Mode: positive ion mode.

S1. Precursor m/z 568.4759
89.0599 100
133.0860 38
57.0705 15 C4H9+
71.0862 12 C5H11+
550.2167 9
85.1016 7 C6H13+
463.4122 7
207.9237 7
119.9713 7
148.8098 7
ID: [M+NH4]+ of C30H62O8; a weak lead is CCCCCCCCCCCCCCCCOCCOCCOCCOCCOCCOCCOCCO or something close to it. Likely class: Organooxygen compounds. It comes off at 12.0 min.
Ranked candidates for C30H62O8 [M+NH4]+: 0.63 CCCCCCCCCCCCCCCCOCCOCCOCCOCCOCCOCCOCCO | 0.37 other

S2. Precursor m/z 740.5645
276.2678 100 C19H34N+
266.2470 43 C17H32NO+
81.0702 13 C6H9+
512.4807 10 C35H62NO+
79.0549 10 C6H7+
643.5743 10
463.4581 9
91.0546 8 C7H7+
215.2150 8
69.0706 8 C5H9+
145.8193 8
82.8953 7
109.1014 7 C8H13+
136.9358 7
67.0548 7 C5H7+
197.8287 7
57.0703 6 C4H9+
72.9191 6
ID: Ion formula probably C42H78NO9+. It comes off at 10.5 min.

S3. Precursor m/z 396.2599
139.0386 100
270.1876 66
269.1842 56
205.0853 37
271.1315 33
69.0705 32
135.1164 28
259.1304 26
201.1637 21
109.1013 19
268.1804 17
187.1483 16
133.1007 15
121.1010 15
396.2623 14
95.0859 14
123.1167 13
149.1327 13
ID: Ion formula probably C26H35O3+. The selected precursor is its M+1 isotope peak. It comes off at 11.1 min.

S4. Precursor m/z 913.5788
259.2412 100 C19H31+
139.0385 72 C7H7O3+
457.2938 35 C28H41O5+
397.2726 30 C26H37O3+
207.1009 16 C12H15O3+
260.2448 8
163.1474 7 C12H19+
149.1321 6 C11H17+
203.1787 6 C15H23+
458.2965 4
189.1634 4
175.1474 4
245.2255 4
398.2762 3
135.1163 3
121.1007 3
257.2252 3
181.0851 3
ID: Ion C56H81O10+, likely [2M+H]+ of C28H40O5; structure open. Likely class: Naphthopyrans. Another ion of the same compound would help confirm this. It comes off at 10.9 min.

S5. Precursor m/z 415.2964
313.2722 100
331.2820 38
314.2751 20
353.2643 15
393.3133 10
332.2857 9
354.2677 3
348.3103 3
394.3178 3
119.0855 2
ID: Ion formula C28H40NaO+; adduct and structure open. Another ion of the same compound would help confirm this. Some main peaks are unassigned, so the spectrum may be mixed. It comes off at 11.4 min.

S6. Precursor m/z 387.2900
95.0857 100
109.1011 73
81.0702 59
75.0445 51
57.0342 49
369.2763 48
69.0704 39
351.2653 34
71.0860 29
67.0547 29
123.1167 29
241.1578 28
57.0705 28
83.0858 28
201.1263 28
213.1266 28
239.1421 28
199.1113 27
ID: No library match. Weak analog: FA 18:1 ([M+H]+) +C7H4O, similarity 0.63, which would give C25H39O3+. Formula candidates: C22H43O3S+, score 0.13. Low-mass fragments fit 123.1167 C9H15+, 109.1011 C8H13+, 95.0857 C7H11+, 83.0858 C6H11+, 81.0702 C6H9+, 75.0445 C3H7O2+, 71.0860 C5H11+, 69.0704 C5H9+, 67.0547 C5H7+, 57.0705 C4H9+, 57.0342 C3H5O+. It comes off at 10.7 min.

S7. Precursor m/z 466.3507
215.1427 100 C15H19O+
233.1532 56 C15H21O2+
187.1473 49 C14H19+
131.0855 46 C10H11+
159.0804 29 C11H11O+
145.1010 29 C11H13+
105.0700 27 C8H9+
155.0856 12 C12H11+
433.4962 8
197.1320 8 C15H17+
415.9569 8
190.8528 8
317.3671 7
392.3500 7 C25H46NO2+ (loss of C2H2O3)
298.9384 7
250.7829 7
234.1562 7
74.0155 7
ID: Ion formula probably C27H48NO5+. It comes off at 11.2 min.

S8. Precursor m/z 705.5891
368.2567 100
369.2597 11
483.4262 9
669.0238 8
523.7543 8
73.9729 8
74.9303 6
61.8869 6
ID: Ion formula probably C39H82N2O6P+. It comes off at 13.9 min.

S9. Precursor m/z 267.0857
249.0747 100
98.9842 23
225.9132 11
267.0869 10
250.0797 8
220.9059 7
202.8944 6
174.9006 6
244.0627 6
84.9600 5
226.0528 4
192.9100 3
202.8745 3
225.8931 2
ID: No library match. Formula candidates: C13H15O6+, score 0.85. The first would be C13H14O6 as [M+H]+. Losses from the precursor: H2O to 249.0747. It comes off at 15.0 min.

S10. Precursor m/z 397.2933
305.2456 100 C20H33O2+ (loss of C3H8O3)
175.0152 31
231.0782 22
306.2491 9
397.2929 9 C23H41O5+ (precursor)
323.2570 9 C20H35O3+ (loss of C3H6O2)
236.0385 8
230.9405 6
116.9871 5
72.9136 5
ID: Ion formula probably C23H41O5+. It comes off at 10.6 min.

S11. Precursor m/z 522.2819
337.2717 100 C21H37O3+ (loss of C3H8NO6P)
88.0396 24 C3H6NO2+
95.0859 20 C7H11+
338.2756 12
81.0704 11 C6H9+
83.0859 9 C6H11+
263.2357 8 C18H31O+
98.9843 8 H4O4P+
67.0548 6 C5H7+
452.3888 6
149.1315 6 C11H17+
337.7511 6
97.1015 6 C7H13+
93.0704 6 C7H9+
316.7285 5
79.0548 5 C6H7+
69.0702 4 C5H9+
ID: Likely the lipid LPS 18:2 (C24H44NO9P, [M+H]+). It comes off at 14.4 min.

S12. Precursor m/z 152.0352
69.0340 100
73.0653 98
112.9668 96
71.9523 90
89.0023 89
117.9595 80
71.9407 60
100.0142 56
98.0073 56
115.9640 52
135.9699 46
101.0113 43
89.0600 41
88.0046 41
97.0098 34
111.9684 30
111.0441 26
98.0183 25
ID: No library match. No formula scored well. Low-mass fragments fit 89.0600 C4H9O2+, 73.0653 C4H9O+, 69.0340 C4H5O+. It comes off at 14.3 min.

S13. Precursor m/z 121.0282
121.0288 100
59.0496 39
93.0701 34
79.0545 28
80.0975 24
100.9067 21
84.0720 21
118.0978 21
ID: Ion formula probably C7H5O2+. May be an in-source fragment. Some main peaks are unassigned, so the spectrum may be mixed. It comes off at 10.8 min.

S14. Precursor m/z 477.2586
417.2397 100 C26H34NaO3+ (loss of C2H4O2)
477.2589 24 C28H38NaO5+ (precursor)
418.2426 20
455.7436 7
148.8096 7
72.9195 6
382.1974 6
329.3232 5
58.9936 4
62.0721 4
ID: Ion formula probably C28H38NaO5+. It comes off at 11.3 min.

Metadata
Listed for the study as a whole: Bacteria, Fungi
Instrument: Q Exactive Plus
Preparation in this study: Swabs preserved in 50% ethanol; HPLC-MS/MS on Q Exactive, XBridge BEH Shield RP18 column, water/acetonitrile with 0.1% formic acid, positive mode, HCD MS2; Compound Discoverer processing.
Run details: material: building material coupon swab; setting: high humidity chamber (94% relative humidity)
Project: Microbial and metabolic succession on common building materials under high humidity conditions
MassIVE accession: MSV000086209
